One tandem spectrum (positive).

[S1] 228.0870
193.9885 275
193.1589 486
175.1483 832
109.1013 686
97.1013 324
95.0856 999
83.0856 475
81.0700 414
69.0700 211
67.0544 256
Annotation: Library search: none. No confident formula. Fragments with one fitting formula: 97.1013 C7H13+, 95.0856 C7H11+, 83.0856 C6H11+, 81.0700 C6H9+, 69.0700 C5H9+, 67.0544 C5H7+. The spectrum may be mixed. Retention time: 1.0 min. Energy setting: 30.

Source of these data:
Organism or sample type: Arabidopsis thaliana
Mass spectrometer: Thermo Q Exactive HF hybrid Orbitrap
Material: plant tissue
Method: HILIC amide, positive mode
Title: Arabidopsis Nit1 knockout metabolomics
Accession: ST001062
